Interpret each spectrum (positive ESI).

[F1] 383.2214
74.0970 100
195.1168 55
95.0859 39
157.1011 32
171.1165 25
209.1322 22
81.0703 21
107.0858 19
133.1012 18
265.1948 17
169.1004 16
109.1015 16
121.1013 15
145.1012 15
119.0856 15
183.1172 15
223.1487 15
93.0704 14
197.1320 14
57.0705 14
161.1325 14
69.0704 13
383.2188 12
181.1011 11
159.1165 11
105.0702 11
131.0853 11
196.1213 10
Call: Peaks explained: 209.1322 C16H17+, 195.1168 C15H15+, 157.1011 C12H13+, 95.0859 C7H11+. Tentative composition C24H31O4+. RT = 7.9 min

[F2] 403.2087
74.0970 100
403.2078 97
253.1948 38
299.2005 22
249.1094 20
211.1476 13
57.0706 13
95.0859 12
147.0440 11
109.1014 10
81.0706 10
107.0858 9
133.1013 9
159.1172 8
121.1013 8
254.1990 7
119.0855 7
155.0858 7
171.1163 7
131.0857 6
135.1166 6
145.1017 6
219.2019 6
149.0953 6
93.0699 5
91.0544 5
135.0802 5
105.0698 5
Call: Fragment formulas: 299.2005 C20H27O2+, 253.1948 C19H25+, 249.1094 C12H18NaO4+, 211.1476 C16H19+, 95.0859 C7H11+, 57.0706 C4H9+. Likely formula C21H32O6 ([M+Na]+, ion C21H32NaO6+). RT = 7.9 min

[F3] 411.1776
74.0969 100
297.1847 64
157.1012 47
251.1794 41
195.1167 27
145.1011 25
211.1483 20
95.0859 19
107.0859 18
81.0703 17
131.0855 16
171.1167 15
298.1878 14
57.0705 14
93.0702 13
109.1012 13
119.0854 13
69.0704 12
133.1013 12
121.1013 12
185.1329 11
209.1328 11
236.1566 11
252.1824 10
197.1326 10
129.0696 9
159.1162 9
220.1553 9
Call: Tentative composition C22H28NaO6+. A better scan would help confirm this. RT = 7.9 min

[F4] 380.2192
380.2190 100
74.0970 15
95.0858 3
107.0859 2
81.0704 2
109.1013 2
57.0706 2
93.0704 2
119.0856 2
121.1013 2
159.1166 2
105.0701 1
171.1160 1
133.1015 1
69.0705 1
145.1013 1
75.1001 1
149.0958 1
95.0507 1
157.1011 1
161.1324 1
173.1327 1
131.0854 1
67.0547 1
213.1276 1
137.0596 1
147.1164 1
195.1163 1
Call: Likely formula C22H31NO3 ([M+Na]+, ion C22H31NNaO3+). Class: Prenol lipids. This ion alone may not settle the call. RT = 7.9 min

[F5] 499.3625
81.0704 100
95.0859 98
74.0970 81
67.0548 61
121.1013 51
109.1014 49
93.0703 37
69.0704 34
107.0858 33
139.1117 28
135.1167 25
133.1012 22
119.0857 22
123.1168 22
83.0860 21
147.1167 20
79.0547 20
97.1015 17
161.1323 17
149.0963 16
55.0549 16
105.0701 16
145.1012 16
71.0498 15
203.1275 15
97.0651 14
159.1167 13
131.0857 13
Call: Low-mass fragments fit 109.1014 C8H13+, 107.0858 C8H11+, 95.0859 C7H11+, 93.0703 C7H9+, 81.0704 C6H9+. No formula scored well. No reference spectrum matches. RT = 7.9 min

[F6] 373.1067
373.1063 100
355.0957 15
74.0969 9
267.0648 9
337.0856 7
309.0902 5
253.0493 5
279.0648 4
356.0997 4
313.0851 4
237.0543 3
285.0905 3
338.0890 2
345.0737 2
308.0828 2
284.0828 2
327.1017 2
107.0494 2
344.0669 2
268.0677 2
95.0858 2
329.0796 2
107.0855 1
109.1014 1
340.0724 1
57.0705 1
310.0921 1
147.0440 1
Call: Neutral losses: H2O to 355.0957, 2 H2O to 337.0856, C2H4O2 to 313.0851, CH2O2 + H2O to 309.0902. Fragment formulas: 355.0957 C23H15O4+, 337.0856 C23H13O3+, 309.0902 C22H13O2+, 267.0648 C16H11O4+. Tentative composition C23H17O5+. RT = 8.0 min

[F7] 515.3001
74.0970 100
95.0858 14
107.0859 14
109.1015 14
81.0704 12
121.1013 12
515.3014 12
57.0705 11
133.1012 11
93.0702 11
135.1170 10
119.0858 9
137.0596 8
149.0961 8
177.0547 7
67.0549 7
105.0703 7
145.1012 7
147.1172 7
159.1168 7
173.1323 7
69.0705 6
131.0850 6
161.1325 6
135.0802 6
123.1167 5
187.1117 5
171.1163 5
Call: Tentative composition C30H43O7+. RT = 8.0 min

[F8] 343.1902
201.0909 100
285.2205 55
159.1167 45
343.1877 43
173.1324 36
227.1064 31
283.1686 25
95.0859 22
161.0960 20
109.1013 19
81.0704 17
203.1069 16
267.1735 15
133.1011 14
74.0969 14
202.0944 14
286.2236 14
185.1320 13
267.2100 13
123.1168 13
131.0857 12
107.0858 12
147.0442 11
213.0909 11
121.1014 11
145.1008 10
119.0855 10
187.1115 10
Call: Neutral losses: C2H4O2 to 283.1686. Main product ions: 283.1686 C19H23O2+, 227.1064 C15H15O2+, 201.0909 C13H13O2+, 95.0859 C7H11+. Tentative composition C21H27O4+. RT = 8.0 min

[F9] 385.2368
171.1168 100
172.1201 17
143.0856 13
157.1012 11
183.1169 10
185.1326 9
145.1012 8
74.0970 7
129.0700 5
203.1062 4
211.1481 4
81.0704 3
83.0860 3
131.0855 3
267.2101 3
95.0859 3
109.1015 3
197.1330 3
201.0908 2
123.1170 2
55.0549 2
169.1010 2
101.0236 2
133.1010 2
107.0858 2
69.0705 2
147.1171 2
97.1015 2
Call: Fragment formulas: 185.1326 C14H17+, 183.1169 C14H15+, 157.1012 C12H13+, 143.0856 C11H11+, 129.0700 C10H9+. Likely formula C24H32O4 ([M+H]+, ion C24H33O4+). Class: Prenol lipids. RT = 8.0 min.
Structure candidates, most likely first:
- Abiesadine i, CC(C)(O)c1ccc2c(c1)CCC1C(C)(COC(=O)CCC(=O)O)CCCC21C as [M+H-H2O]+ (0.09)
- C=C(C)c1ccc2c(c1)CCC1C(C)(COC(=O)CCC(=O)O)CCCC21C as [M+H]+ (in silico) (0.03)
- none of these (0.88)

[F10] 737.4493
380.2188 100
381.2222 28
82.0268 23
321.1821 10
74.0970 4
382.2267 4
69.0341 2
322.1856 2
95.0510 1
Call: Fragment formulas: 380.2188 C22H31NNaO3+, 321.1821 C20H26NaO2+, 82.0268 C2H5NNaO+, 74.0970 C4H12N+. Tentative composition C44H62N2NaO6+. RT = 8.0 min

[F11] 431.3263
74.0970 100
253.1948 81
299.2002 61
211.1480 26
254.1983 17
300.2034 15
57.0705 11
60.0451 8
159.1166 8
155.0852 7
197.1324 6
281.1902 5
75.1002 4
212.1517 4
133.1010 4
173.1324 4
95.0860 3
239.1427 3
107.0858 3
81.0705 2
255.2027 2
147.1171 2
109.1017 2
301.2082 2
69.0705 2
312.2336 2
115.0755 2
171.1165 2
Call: Assigned ions: 253.1948 C19H25+, 74.0970 C4H12N+. Tentative composition C26H43N2O3+. RT = 8.0 min

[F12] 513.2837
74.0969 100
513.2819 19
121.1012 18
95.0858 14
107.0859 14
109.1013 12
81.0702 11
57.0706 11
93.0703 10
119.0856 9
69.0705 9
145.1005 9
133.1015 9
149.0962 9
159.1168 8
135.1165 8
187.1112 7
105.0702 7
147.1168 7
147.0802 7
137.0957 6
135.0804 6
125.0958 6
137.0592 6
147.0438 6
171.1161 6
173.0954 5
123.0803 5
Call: Low-mass fragments fit 109.1013 C8H13+, 107.0859 C8H11+, 95.0858 C7H11+, 93.0703 C7H9+, 81.0702 C6H9+. No formula scored well. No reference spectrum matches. RT = 8.0 min

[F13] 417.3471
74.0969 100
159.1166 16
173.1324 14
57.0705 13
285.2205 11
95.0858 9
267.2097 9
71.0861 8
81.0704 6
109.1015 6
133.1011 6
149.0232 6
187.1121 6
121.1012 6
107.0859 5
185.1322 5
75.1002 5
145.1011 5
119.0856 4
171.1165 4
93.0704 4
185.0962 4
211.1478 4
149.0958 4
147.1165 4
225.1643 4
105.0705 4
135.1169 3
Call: Low-mass fragments fit 109.1015 C8H13+, 107.0859 C8H11+, 95.0858 C7H11+. No formula scored well. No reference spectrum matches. RT = 8.1 min

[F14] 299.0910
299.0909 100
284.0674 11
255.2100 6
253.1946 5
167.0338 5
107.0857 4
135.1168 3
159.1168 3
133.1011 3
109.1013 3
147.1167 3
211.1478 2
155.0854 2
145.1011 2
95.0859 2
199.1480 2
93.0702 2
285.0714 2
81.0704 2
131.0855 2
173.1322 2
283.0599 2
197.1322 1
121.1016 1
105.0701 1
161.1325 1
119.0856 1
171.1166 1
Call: Fragments: 167.0338 C8H7O4+, 155.0854 C12H11+. Likely formula C17H14O5 ([M+H]+, ion C17H15O5+). RT = 8.1 min

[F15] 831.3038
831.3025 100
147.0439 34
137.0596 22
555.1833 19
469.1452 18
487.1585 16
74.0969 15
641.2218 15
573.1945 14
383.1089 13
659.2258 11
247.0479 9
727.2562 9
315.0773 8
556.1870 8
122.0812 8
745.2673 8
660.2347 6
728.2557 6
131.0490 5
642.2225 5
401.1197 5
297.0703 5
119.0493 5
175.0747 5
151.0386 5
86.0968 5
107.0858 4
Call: Low-mass fragments fit 151.0386 C8H7O3+, 122.0812 C4H12NO3+, 107.0858 C8H11+, 86.0968 C5H12N+, 74.0969 C4H12N+. No formula scored well. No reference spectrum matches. RT = 8.1 min

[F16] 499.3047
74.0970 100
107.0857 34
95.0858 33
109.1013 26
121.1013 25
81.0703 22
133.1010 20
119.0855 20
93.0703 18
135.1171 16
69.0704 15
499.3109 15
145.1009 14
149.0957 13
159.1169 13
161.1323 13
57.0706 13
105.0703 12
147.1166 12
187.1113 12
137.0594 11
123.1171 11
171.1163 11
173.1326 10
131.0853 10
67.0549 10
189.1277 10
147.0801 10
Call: Fragments: 107.0857 C8H11+, 95.0858 C7H11+. Tentative composition C30H43O6+. RT = 8.1 min

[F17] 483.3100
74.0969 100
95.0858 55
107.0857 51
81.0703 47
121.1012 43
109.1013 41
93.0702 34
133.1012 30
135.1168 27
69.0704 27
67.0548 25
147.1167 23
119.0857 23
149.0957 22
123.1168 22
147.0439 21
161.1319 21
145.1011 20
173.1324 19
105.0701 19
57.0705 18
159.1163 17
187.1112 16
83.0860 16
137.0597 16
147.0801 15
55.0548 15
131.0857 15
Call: Tentative composition C30H43O5+. This ion alone may not settle the call. RT = 8.1 min

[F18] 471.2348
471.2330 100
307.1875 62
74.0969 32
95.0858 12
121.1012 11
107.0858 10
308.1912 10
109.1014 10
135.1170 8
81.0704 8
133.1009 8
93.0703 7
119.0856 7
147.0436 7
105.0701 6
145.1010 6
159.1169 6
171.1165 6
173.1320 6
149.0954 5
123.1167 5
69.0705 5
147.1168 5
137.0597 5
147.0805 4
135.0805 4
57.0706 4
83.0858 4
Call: Fragments: 307.1875 C16H28NaO4+, 109.1014 C8H13+, 107.0858 C8H11+, 95.0858 C7H11+. Likely formula C25H36O7 ([M+Na]+, ion C25H36NaO7+). RT = 8.1 min

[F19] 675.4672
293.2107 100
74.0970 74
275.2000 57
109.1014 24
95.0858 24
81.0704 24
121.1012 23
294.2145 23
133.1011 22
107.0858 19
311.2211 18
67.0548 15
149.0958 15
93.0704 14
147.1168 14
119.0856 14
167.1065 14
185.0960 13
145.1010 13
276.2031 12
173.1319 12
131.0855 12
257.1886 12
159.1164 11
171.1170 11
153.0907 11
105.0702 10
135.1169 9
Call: Low-mass fragments fit 119.0856 C9H11+, 109.1014 C8H13+, 107.0858 C8H11+, 95.0858 C7H11+, 81.0704 C6H9+. No formula scored well. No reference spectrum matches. RT = 8.1 min

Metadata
Source given for the study: environmental samples
MS platform: Q Exactive HF
Preparation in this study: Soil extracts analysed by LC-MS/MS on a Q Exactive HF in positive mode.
This injection: method: positive mode LC-MS/MS, Q Exactive HF; material: forest soil; setting: forest
Study: Tuebingen Forest Soil Meta-Metabolome
